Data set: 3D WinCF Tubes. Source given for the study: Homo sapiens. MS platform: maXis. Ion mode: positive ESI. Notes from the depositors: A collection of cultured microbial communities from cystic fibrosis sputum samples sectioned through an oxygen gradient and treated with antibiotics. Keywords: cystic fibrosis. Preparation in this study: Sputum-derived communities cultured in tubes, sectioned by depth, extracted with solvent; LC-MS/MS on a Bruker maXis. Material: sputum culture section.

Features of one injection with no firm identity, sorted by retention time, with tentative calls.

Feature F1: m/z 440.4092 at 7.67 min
82.943=9
84.075=12
85.058=20
102.086=31
123.112=19
151.079=9
165.085=15
180.137=9 "C11H18NO+"
193.113=9
283.260=86 "C18H35O2+"
284.268=34
297.204=13
300.288=14 "C18H38NO2+"
326.302=13 "C20H40NO2+"
340.319=100 "C21H42NO2+"
341.318=32 "C25H41+ (C2H13NO3 lost)"
384.337=14
440.405=21 "C27H54NO3+ (precursor)"
Tentative composition C27H54NO3+.

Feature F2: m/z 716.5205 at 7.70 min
81.061=16
109.034=15
123.115=24
135.107=15
164.020=14
184.069=54
239.237=23 "C16H31O+"
282.274=17
313.288=16 "C23H37+"
319.264=15 "C21H35O2+"
339.291=29
484.030=19
574.488=18
575.501=68 "C37H67O4+"
576.508=56 "C33H71NO4P+"
577.518=100 "C37H69O4+"
578.520=30
601.505=16
Tentative composition C39H75NO8P+. Class: Glycerophospholipids.

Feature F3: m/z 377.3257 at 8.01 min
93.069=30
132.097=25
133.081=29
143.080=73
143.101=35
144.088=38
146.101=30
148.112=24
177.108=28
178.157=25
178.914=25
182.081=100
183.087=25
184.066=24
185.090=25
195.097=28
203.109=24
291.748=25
Small ions: 148.112 C10H14N+, 93.069 C7H9+. No confident formula. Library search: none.

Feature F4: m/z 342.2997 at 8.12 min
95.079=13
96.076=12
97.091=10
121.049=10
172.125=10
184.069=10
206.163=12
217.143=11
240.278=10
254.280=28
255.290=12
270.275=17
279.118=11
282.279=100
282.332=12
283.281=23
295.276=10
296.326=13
Tentative composition C20H40NO3+. Some main peaks are unassigned, so the spectrum may be mixed.

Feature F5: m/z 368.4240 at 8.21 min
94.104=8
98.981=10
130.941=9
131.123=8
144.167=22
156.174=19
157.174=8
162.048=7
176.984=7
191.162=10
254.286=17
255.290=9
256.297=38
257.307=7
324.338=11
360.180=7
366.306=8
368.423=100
Likely formula C25H54N ([M]+, ion C25H54N+).

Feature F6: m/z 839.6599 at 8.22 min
86.092=17
125.000=17 "C2H6O4P+"
184.071=100
186.074=22
576.496=18 "C36H66NO4+"
577.519=23
579.521=34
599.488=19
723.485=21
725.582=18
780.586=41 "C45H83NO7P+ (C3H9N lost)"
782.569=21
782.618=26
783.581=20
836.662=16
837.622=18
837.691=16
839.669=23 "C48H92N2O7P+ (precursor)"
A weak lead: PC O-40:5, C48H88NO7P, [M+NH4]+. This scan alone may not settle the call.

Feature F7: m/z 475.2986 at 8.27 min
82.037=12
135.114=11
168.135=12
176.015=12
180.153=11
185.081=21
193.055=12
206.138=10
222.172=12
227.133=11
251.047=100
252.052=16
288.201=10
307.110=57 "C16H20O4P+"
307.151=10
308.110=16
363.170=42 "C20H28O4P+"
409.296=13
Tentative composition C28H44O4P+. This scan alone may not settle the call.
Possible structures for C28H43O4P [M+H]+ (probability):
  CC(C)(C)CC(C)(C)c1ccc(OP(=O)(O)Oc2ccc(C(C)(C)CC(C)(C)C)cc2)cc1 (0.19)
  bis(4-tert-butylphenyl) 2-ethylhexyl phosphate, CCCCC(CC)COP(=O)(Oc1ccc(C(C)(C)C)cc1)Oc1ccc(C(C)(C)C)cc1 (0.14)
  bis(2,4-ditert-butylphenyl) hydrogen phosphate, CC(C)(C)c1ccc(OP(=O)(O)Oc2ccc(C(C)(C)C)cc2C(C)(C)C)c(C(C)(C)C)c1 (0.03)
  other (0.64)

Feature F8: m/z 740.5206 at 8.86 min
96.074=10
164.005=19
184.070=100
306.275=10
307.286=11
339.289=11 "C21H39O3+"
558.485=10 "C36H64NO3+"
577.524=10
598.521=11
599.508=29
601.518=37 "C39H69O4+"
602.517=16
602.551=20 "C39H72NO3+"
603.530=51 "C39H71O4+"
682.483=18 "C38H69NO7P+ (C3H6O lost)"
683.481=13
738.543=10
740.515=11 "C41H75NO8P+ (precursor)"
Tentative composition C41H75NO8P+.

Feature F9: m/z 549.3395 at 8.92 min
161.052=6
179.066=7 "C8H12NaO3+"
207.062=10 "C9H12NaO4+"
217.119=5 "C12H18NaO2+"
225.073=18 "C9H14NaO5+"
265.063=11
276.158=7
325.088=8 "C13H18NaO8+"
377.193=29 "C19H30NaO6+"
378.198=10
378.226=7
434.254=9
437.216=25 "C21H34NaO8+"
438.223=5
489.317=51 "C27H46NaO6+ (C2H4O2 lost)"
490.319=15
547.375=6
549.338=100 "C29H50NaO8+ (precursor)"
Likely formula C29H50O8 ([M+Na]+, ion C29H50NaO8+). This scan alone may not settle the call.

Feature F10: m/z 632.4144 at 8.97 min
187.073=10 "C12H11O2+"
205.084=18 "C12H13O3+"
223.096=12 "C12H15O4+"
233.079=19 "C13H13O4+"
251.091=82 "C13H15O5+"
252.091=14
269.102=100 "C13H17O6+"
291.085=10 "C15H15O6+"
403.211=32 "C23H31O6+"
460.268=20 "C26H38NO6+"
463.230=32 "C25H35O8+"
520.284=13
572.390=16 "C34H54NO6+ (C2H4O2 lost)"
573.397=13
575.353=28 "C33H51O8+ (C3H7N lost)"
629.420=12
630.398=15
632.413=52 "C36H58NO8+ (precursor)"
Tentative composition C36H58NO8+.

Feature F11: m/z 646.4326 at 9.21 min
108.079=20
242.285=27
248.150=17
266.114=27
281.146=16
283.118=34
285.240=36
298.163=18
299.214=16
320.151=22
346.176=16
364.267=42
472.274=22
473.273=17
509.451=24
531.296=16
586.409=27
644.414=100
Neutral losses: C2H4O2 to 586.409. No confident formula. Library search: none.

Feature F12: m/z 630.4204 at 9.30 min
196.094=14
205.084=26 "C12H13O3+"
211.097=22 "C11H15O4+"
233.080=38 "C13H13O4+"
251.090=100 "C13H15O5+"
252.096=32
269.100=34 "C13H17O6+"
271.108=15
284.162=14 "C18H22NO2+"
308.150=21 "C16H22NO5+"
325.165=53 "C17H25O6+"
326.167=20
344.167=14
381.221=20
456.294=17 "C24H42NO7+"
568.425=37
569.393=16
569.425=14
Tentative composition C33H60NO10+. This scan alone may not settle the call.

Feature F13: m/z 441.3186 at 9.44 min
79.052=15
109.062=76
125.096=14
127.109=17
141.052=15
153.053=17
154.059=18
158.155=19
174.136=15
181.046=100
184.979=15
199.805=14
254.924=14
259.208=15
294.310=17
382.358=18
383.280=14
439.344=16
Small ions: 158.155 C9H20NO+. No confident formula. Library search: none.

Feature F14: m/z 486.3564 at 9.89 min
167.068=3 "C7H12NaO3+"
262.103=9 "C12H17NNaO4+"
263.105=2
374.231=43 "C20H33NNaO4+"
375.234=11
376.235=2
486.355=100 "C28H49NNaO4+ (precursor)"
Likely formula C28H49NO4 ([M+Na]+, ion C28H49NNaO4+). This ion alone may not settle the call.

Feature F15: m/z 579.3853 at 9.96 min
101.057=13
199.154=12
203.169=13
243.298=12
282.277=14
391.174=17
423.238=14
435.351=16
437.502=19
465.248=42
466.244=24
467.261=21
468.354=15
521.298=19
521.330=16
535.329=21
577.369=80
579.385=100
No confident formula. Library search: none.
